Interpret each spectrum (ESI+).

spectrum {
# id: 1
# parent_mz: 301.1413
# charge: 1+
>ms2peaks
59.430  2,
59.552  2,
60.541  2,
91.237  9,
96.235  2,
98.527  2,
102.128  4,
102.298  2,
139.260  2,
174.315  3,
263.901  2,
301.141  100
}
Ion formula C16H22NaO4+; adduct and structure open. Another ion of the same compound would help confirm this. Retention 4.0 min. CE 22.5.

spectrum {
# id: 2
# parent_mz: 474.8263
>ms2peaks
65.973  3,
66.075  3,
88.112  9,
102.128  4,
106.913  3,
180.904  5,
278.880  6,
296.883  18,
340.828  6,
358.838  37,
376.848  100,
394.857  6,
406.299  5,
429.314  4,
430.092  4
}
Likely inorganic or metal-containing ion. Confidence 0.80. Retention 4.1 min. CE 22.5.

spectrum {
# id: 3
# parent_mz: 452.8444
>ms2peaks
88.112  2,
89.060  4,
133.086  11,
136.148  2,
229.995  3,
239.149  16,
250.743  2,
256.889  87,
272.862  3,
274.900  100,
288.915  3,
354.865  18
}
Likely inorganic or metal-containing ion. Confidence 0.80. Retention 3.6 min. CE 22.5.

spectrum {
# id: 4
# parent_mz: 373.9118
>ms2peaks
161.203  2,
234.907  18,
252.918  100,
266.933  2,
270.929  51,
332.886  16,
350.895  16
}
Likely inorganic or metal-containing ion. Confidence 0.80. Retention 4.6 min. CE 22.5.

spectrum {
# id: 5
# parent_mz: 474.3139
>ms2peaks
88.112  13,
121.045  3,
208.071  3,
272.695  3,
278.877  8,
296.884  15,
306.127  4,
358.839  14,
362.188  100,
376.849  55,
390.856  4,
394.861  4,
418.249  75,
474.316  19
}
Mass differences fit C4H8 to 418.249. Small ions: 88.112 C5H14N+. No formula scored well. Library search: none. Retention 3.9 min. CE 22.5.

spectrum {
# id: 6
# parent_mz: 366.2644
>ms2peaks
88.112  100 (C5H14N+),
91.235  3
}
Best ion formula, uncertain: C21H36NO4+. A better scan would help confirm this. Confidence 0.81. Retention 4.6 min. CE 22.5.

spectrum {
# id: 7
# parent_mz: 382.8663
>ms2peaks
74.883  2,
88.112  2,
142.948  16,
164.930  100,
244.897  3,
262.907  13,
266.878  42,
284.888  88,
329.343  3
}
Likely inorganic or metal-containing ion. Confidence 0.80. Retention 3.8 min. CE 22.5.

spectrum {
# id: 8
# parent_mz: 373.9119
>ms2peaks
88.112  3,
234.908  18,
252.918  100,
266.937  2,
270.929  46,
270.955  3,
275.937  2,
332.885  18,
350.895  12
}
Likely inorganic or metal-containing ion. Confidence 0.80. Retention 3.3 min. CE 22.5.

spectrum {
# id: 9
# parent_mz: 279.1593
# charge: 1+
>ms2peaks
57.070  4 (C4H9+),
149.023  100 (C8H5O3+),
205.086  3
}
[M+H]+ of C16H22O4; a weak lead is Dibutyl phthalate, CCCCOC(=O)c1ccccc1C(=O)OCCCC or something close to it. Likely class: Benzene and substituted derivatives. Confidence 0.57. Retention 4.4 min. CE 22.5.
Candidates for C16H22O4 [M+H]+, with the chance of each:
  Dibutyl phthalate, CCCCOC(=O)c1ccccc1C(=O)OCCCC 38%
  Butyl isobutyl phthalate, CCCCOC(=O)c1ccccc1C(=O)OCC(C)C 10%
  Octyl hydrogen phthalate, CCCCCCCCOC(=O)c1ccccc1C(=O)O 5%
  Diisobutyl phthalate, CC(C)COC(=O)c1ccccc1C(=O)OCC(C)C 3%
  other 44%

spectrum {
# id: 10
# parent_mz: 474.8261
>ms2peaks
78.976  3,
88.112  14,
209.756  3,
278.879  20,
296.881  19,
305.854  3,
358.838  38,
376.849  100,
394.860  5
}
Likely inorganic or metal-containing ion. Confidence 0.80. Retention 3.4 min. CE 22.5.

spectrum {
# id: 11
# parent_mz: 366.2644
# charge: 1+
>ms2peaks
88.112  100 (C5H14N+)
}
Best ion formula, uncertain: C21H36NO4+. A better scan would help confirm this. Confidence 0.81. Retention 4.4 min. CE 22.5.

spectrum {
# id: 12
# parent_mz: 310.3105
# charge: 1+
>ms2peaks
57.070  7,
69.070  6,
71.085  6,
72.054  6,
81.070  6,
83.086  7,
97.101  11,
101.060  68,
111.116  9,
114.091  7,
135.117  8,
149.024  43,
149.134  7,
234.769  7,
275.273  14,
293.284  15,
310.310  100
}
Best ion formula, uncertain: C20H40NO+. Retention 4.3 min. CE 22.5.

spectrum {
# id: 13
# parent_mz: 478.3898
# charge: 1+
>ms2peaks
88.112  100 (C5H14N+),
91.232  3
}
Ion formula C29H52NO4+; adduct and structure open. Confidence 0.97. Retention 4.3 min. CE 22.5.

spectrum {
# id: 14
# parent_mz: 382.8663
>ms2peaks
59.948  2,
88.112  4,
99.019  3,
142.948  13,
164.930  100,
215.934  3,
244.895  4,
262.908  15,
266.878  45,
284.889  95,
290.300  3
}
Likely inorganic or metal-containing ion. Confidence 0.80. Retention 3.4 min. CE 22.5.

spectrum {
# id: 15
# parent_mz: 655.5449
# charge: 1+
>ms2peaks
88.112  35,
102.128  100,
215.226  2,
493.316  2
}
Small ions: 102.128 C6H16N+, 88.112 C5H14N+. No formula scored well. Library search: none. Retention 4.0 min. CE 22.5.

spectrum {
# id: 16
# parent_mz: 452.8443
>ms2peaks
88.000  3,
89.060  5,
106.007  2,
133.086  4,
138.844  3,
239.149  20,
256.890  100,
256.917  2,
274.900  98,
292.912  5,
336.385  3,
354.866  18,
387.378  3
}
Likely inorganic or metal-containing ion. Confidence 0.80. Retention 4.0 min. CE 22.5.

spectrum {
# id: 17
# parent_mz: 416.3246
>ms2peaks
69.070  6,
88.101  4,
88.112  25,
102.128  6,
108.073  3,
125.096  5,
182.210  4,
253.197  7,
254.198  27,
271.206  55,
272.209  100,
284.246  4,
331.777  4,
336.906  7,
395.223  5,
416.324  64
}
Ion formula C27H43O3+; adduct and structure open. The selected precursor is its M+1 isotope peak. Retention 3.6 min. CE 22.5.

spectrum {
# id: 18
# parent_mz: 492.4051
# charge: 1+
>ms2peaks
102.128  100 (C6H16N+)
}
Best ion formula, uncertain: C30H54NO4+. Confidence 0.76. Retention 4.6 min. CE 22.5.

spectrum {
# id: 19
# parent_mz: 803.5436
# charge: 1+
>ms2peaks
301.141  7 (C16H22NaO4+),
413.266  100 (C24H38NaO4+)
}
Best ion formula, uncertain: C48H76NaO8+. Likely class: Steroids and steroid derivatives. Confidence 0.77. Retention 4.6 min. CE 22.5.

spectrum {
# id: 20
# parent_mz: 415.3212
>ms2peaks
69.070  5 (C5H9+),
88.112  5,
97.065  2,
109.102  2,
121.101  2,
157.102  2,
253.195  23 (C19H25+),
256.890  9,
271.206  100 (C19H27O+),
271.230  2,
274.901  11,
275.860  5,
283.241  3,
293.873  3,
415.321  42 (precursor)
}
Tentatively diosgenin, CC1CCC2(OC1)OC1CC3C4CC=C5CC(O)CCC5(C)C4CCC3(C)C1C2C (C27H42O3, [M+H]+). Confidence 0.69. Retention 3.7 min. CE 22.5.
Candidates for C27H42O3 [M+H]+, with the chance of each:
  diosgenin, CC1CCC2(OC1)OC1CC3C4CC=C5CC(O)CCC5(C)C4CCC3(C)C1C2C 69%
  CC1CCC2(OC1)OC1CC3C4CC(O)C5CC=CCC5(C)C4CCC3(C)C1C2C 8%
  Pseudodiosgenin, CC1=C(CCC(C)CO)OC2CC3C4CC=C5CC(O)CCC5(C)C4CCC3(C)C12 5%
  CC1CCC2(OC1)OC1C(O)C3C4CCC5CC=CCC5(C)C4CCC3(C)C1C2C 5%
  other 13%

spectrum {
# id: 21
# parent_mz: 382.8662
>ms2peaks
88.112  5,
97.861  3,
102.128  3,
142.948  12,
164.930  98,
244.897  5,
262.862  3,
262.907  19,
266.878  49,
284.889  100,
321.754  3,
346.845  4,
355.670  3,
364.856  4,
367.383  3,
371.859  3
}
Likely inorganic or metal-containing ion. Confidence 0.80. Retention 4.5 min. CE 22.5.

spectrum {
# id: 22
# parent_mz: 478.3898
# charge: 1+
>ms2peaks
88.112  100 (C5H14N+),
91.233  2
}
Ion formula C29H52NO4+; adduct and structure open. Confidence 0.97. Retention 4.6 min. CE 22.5.

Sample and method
Species: Homo sapiens
Instrument: Thermo Q Exactive Orbitrap
Run details: treatment: desaturase inhibitor; method: Reversed phase; Acquity CSH C18 (100 x 2.1mm, 1.7um); strain: HepG2; time: 24 h; material: HepG2 cells; variable: SDC_i
Study: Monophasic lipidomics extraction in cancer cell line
